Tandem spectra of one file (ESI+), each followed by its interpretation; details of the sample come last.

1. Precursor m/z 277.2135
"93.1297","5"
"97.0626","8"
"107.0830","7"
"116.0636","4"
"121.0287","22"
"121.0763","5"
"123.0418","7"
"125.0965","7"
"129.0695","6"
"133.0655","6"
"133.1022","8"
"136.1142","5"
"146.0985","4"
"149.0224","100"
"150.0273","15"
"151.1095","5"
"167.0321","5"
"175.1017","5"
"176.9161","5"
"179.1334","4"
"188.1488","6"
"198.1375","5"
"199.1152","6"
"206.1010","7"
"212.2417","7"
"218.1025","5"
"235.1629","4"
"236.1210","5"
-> Small ions: 125.0965 C8H13O+. No formula scored well. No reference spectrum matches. Observed at 395 s.

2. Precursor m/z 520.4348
"102.0668","8"
"104.1056","6"
"112.0832","5"
"122.0541","5"
"136.1609","6"
"149.0226","6" (C8H5O3+)
"180.0449","5"
"184.0715","17"
"205.0896","5"
"207.1473","5"
"209.1577","5"
"215.0169","5"
"239.1093","5"
"242.2827","100" (C16H36N+)
"243.2854","25"
"268.9118","5"
"279.1585","6" (C16H23O4+)
"284.2867","5"
"290.0976","6"
"291.2194","5"
"294.0622","6"
"301.1400","5"
"315.0893","6"
"335.1626","6"
"346.0250","6"
"369.1930","5"
"414.2781","5"
"504.3324","6"
-> Tentative composition C32H58NO4+. This scan alone may not settle the call. Estimated probability 0.79. Observed at 398 s.

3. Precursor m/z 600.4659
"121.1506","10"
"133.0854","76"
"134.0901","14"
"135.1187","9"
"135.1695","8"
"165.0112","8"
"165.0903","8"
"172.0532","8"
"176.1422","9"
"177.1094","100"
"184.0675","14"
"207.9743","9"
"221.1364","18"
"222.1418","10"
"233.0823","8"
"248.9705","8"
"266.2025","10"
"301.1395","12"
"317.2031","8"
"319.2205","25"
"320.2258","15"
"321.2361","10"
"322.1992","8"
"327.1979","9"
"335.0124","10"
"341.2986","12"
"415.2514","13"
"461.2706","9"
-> Ion formula C30H66NO10+; adduct and structure open. This scan alone may not settle the call. Some main peaks are unassigned, so the spectrum may be mixed. Observed at 404 s.

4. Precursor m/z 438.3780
"97.0802","7"
"102.0625","6"
"107.0686","9"
"125.0232","7"
"131.8233","7"
"133.0851","100"
"140.0675","17"
"145.1031","6"
"147.0057","6"
"151.0973","17" (C6H15O4+)
"151.1217","10"
"155.0098","8"
"177.1131","11"
"178.1138","7"
"183.0657","8"
"184.9856","8"
"195.1240","12"
"196.1308","10"
"196.1753","7"
"198.0452","7"
"239.1471","18" (C10H23O6+)
"240.1456","7"
"247.2392","7"
"252.0760","8"
"297.2847","8"
"341.3064","12" (C21H41O3+)
"353.3170","7"
"367.3594","8"
-> Tentative composition C23H52NO6+. The call may need more than this one scan. Estimated probability 0.60. Observed at 432 s.
Possible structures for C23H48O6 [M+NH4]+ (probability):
  2-[2-[2-[2-(2-tridecoxyethoxy)ethoxy]ethoxy]ethoxy]ethanol, CCCCCCCCCCCCCOCCOCCOCCOCCOCCO 0.15
  not listed 0.85

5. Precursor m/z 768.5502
"120.9624","8"
"123.1211","7"
"130.0893","6"
"133.0952","7"
"134.1154","7"
"145.0455","6"
"146.9812","9"
"177.1116","7"
"184.0733","100" (C5H15NO4P+)
"185.0765","14"
"203.1775","14"
"273.1586","7"
"290.2354","9"
"341.2983","20"
"342.3058","10"
"361.2721","8" (C23H37O3+)
"597.4838","6"
"625.5104","11"
"627.5400","54"
"628.5385","26" (C37H75NO4P+)
"672.5215","7"
"685.5020","7"
"699.4948","7" (C39H72O8P+)
"711.5137","10"
"758.5541","7"
"766.5358","7"
"766.5836","7"
"768.5585","7" (precursor)
-> C43H79NO8P+; most likely C43H78NO8P as [M+H]+. No structure assigned. Likely class: Glycerophospholipids. Estimated probability 0.75. Observed at 476 s.

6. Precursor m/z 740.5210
"123.1167","11" (C9H15+)
"135.1152","11"
"164.0050","38"
"165.0137","13"
"184.0716","83" (C9H12O4+•)
"185.0795","25" (C9H13O4+)
"193.1908","12"
"206.1093","11"
"221.1720","12"
"279.2297","11" (C18H31O2+)
"306.2777","13" (C20H36NO+)
"313.2630","13"
"353.2045","12"
"381.2978","18" (C23H41O4+)
"426.1833","12"
"442.2586","12" (C19H41NO8P+)
"558.4697","14"
"559.4731","11" (C36H63O4+)
"599.4978","21"
"600.5055","15"
"603.2443","14"
"603.5310","100" (C39H71O4+)
"620.5916","13"
"682.4673","11"
"684.5515","14"
"697.4681","15" (C38H68NO8P+•)
"736.5719","14"
"740.5190","15" (precursor)
-> Tentative composition C41H75NO8P+. Likely class: Glycerophospholipids. Estimated probability 0.58. Observed at 498 s.

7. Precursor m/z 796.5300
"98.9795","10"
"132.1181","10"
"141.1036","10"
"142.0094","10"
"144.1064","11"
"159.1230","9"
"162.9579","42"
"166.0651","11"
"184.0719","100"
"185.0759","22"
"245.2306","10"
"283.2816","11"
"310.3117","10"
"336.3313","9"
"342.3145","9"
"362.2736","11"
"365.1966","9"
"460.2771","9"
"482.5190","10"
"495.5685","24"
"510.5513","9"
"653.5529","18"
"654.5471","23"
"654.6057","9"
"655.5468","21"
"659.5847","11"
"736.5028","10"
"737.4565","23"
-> Losses from the precursor: C3H9N to 737.4565. Small ions: 159.1230 C6H15N4O+. No formula scored well. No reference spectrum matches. Observed at 516 s.

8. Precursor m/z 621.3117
"159.0788","17"
"184.0716","18" (C9H12O4+•)
"193.0362","16"
"204.0843","13"
"213.1638","16" (C16H21+)
"215.1418","18" (C15H19O+)
"216.1479","13"
"223.0504","62"
"224.0509","20"
"241.0638","26"
"243.1729","15" (C17H23O+)
"271.2023","49"
"272.2067","22"
"279.1127","90"
"280.1156","39"
"296.0703","13" (C14H18O3P2+•)
"297.1282","13" (C22H17O+)
"317.1713","13"
"335.1777","43"
"336.1787","31"
"377.0901","20" (C15H23O7P2+)
"453.1208","26" (C21H27O7P2+)
"509.1864","100" (C25H35O7P2+)
"510.1904","30"
"511.1973","12" (C25H37O7P2+)
"540.0106","16"
"565.2471","22" (C29H43O7P2+)
"566.2559","14" (C29H44O7P2+•)
-> C33H51O7P2+; most likely C33H50O7P2 as [M+H]+. No structure assigned. This scan alone may not settle the call. Estimated probability 0.90. Observed at 524 s.
Possible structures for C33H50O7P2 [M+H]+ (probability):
  CC(C)(C)c1ccc(OP2OCC3(CO2)COP(=O)(Oc2ccc(C(C)(C)C)cc2C(C)(C)C)OC3)c(C(C)(C)C)c1 0.12
  not listed 0.88

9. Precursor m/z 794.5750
"105.1076","6"
"109.0776","6"
"150.1367","6"
"173.0788","6"
"173.1064","6"
"174.0807","10"
"178.0927","7"
"184.0724","100" (C5H15NO4P+)
"185.0770","17"
"186.0748","9"
"294.1649","6"
"315.2379","6"
"387.2891","6" (C25H39O3+)
"414.2665","6"
"421.2629","6"
"494.5625","11" (C34H72N+)
"495.5707","7"
"496.5795","7"
"510.5708","6"
"606.5471","8" (C38H72NO4+)
"611.5125","6" (C37H72O4P+)
"627.5376","6"
"653.5530","18" (C43H73O4+)
"655.5687","9" (C43H75O4+)
"656.5525","8"
"734.5573","9"
"737.4684","12"
"738.4953","5"
-> Tentative composition C45H81NO8P+. This scan alone may not settle the call. Estimated probability 0.52. Observed at 534 s.

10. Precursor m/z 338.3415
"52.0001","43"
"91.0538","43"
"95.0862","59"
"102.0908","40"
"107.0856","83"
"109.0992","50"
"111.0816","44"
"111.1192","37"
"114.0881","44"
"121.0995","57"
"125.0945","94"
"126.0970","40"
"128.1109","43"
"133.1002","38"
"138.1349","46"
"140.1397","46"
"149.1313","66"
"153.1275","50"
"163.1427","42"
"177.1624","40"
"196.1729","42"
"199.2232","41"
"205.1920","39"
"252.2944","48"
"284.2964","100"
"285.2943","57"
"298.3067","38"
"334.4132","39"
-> Tentative composition C22H44NO+. Some main peaks are unassigned, so the spectrum may be mixed. Observed at 553 s.

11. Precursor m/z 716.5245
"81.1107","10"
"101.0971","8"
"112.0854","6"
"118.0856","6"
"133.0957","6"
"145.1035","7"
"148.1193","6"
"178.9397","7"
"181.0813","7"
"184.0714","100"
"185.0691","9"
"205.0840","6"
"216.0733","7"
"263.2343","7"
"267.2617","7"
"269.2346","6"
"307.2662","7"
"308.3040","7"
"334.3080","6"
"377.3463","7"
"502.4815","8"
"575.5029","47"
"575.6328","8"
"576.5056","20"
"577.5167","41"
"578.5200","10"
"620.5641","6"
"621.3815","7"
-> Ion formula C39H75NO8P+; adduct and structure open. This scan alone may not settle the call. Observed at 560 s.

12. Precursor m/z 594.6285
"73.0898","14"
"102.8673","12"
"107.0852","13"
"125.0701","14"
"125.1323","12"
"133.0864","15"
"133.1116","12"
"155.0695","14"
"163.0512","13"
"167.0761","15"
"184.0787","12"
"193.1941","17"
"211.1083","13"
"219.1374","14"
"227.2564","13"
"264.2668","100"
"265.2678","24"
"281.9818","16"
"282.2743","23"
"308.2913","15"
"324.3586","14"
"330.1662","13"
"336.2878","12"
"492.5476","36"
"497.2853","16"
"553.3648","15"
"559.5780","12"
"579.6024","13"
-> Small ions: 133.0864 C6H13O3+, 125.1323 C9H17+, 107.0852 C8H11+. No formula scored well. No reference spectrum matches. Observed at 581 s.

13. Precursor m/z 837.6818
"125.0061","11"
"146.9825","9"
"146.9993","9"
"164.0077","8"
"184.0729","100" (C5H15NO4P+)
"185.1084","10"
"227.1375","10" (C11H19N2O3+)
"258.2726","9"
"264.2682","9" (C18H34N+)
"283.0154","14"
"328.1300","9" (C15H23NO5P+)
"449.5444","8"
"482.5211","21"
"483.5324","12"
"484.5329","8"
"494.5632","13" (C34H72N+)
"496.5536","10"
"501.5389","10" (C36H69+)
"510.5562","11"
"511.5596","11"
"538.5923","10" (C36H76NO+)
"539.5984","18"
"590.9492","8"
"654.6248","9"
"780.5726","8"
"834.5929","8"
"835.6059","11"
"835.6578","8"
-> Tentatively the lipid SM 44:4;O2 (C49H93N2O6P, [M+H]+). Estimated probability 0.58. Observed at 586 s.

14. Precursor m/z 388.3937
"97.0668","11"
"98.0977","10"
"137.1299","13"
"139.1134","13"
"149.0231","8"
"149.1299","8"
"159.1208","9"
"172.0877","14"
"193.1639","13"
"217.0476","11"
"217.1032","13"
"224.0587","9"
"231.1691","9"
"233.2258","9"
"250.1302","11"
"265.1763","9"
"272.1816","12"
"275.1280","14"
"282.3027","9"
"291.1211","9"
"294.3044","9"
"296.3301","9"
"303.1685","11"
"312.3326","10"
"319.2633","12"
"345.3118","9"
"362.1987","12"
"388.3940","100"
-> Tentative composition C27H50N+. Some main peaks are unassigned, so the spectrum may be mixed. Observed at 604 s.

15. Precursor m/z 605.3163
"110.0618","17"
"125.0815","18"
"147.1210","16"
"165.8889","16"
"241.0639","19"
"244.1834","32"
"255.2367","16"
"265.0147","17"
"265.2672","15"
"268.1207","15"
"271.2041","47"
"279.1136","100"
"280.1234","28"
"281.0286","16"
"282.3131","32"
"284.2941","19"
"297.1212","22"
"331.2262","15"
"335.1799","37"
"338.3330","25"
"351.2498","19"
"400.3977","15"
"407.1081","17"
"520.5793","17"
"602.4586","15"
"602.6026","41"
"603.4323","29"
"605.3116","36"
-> Ion formula C33H51O6P2+; adduct and structure open. This scan alone may not settle the call. Observed at 605 s.

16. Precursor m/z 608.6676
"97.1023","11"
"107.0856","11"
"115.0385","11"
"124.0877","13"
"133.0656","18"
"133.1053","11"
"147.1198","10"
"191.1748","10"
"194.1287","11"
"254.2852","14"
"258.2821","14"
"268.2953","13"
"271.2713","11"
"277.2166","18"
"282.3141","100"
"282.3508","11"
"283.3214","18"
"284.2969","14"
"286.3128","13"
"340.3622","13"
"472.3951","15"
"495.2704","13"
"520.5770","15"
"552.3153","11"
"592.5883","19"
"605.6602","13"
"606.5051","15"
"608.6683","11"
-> Tentative composition C41H86NO+. This scan alone may not settle the call. Observed at 615 s.

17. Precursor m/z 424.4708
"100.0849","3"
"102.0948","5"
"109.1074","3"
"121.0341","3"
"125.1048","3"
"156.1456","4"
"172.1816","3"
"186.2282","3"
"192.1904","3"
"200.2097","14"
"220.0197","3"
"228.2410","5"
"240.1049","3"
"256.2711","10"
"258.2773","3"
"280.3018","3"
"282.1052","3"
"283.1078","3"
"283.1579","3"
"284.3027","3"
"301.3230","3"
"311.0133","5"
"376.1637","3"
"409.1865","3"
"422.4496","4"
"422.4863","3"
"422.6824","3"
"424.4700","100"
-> Small ions: 172.1816 C9H22N3+. No formula scored well. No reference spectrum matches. Observed at 647 s.

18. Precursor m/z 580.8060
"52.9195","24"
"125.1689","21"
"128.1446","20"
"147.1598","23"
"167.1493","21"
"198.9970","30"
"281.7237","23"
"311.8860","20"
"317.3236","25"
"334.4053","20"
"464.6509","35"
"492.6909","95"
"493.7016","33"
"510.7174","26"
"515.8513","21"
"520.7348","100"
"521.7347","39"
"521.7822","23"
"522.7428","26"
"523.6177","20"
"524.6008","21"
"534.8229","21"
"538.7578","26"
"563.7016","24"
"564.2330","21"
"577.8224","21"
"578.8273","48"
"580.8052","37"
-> Losses from the precursor: C3H6 to 538.7578, C3H9N to 521.7347. Small ions: 147.1598 C6H19N4+. No formula scored well. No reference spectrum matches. Observed at 677 s.

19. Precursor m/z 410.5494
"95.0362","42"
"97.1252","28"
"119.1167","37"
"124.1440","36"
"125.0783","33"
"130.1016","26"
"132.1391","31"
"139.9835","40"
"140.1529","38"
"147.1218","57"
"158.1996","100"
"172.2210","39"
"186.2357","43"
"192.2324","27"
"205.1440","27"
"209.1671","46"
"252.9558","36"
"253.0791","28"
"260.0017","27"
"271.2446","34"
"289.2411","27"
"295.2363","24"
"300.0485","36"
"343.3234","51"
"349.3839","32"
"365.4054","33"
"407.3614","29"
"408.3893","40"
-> Small ions: 132.1391 C7H18NO+, 119.1167 C5H15N2O+. No formula scored well. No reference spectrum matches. Observed at 685 s.

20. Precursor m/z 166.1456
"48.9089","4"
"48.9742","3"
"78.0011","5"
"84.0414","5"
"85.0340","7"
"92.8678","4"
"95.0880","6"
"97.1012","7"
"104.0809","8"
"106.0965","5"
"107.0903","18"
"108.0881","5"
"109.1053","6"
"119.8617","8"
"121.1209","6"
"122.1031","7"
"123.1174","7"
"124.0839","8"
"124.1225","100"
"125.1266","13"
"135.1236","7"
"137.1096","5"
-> Small ions: 123.1174 C9H15+, 97.1012 C7H13+. No formula scored well. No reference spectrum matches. Observed at 696 s.

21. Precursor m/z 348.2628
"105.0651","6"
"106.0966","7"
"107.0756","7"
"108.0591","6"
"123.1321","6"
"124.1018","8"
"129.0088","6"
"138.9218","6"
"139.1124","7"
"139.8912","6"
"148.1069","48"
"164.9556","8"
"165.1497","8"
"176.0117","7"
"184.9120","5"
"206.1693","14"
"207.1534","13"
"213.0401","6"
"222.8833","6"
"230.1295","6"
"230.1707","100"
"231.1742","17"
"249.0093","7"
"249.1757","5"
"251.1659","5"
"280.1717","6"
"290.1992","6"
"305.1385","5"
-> Small ions: 148.1069 C5H14N3O2+, 139.1124 C9H15O+, 106.0966 C3H12N3O+, 105.0651 C3H9N2O2+. No formula scored well. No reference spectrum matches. Observed at 787 s.

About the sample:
Organism listed for the study: Pseudomonas aeruginosa group
Mass spectrometer: maXis
Setting: pH 5.5
Material: sputum culture in artificial CF medium
Project: WinCF pH Experiments
Accession: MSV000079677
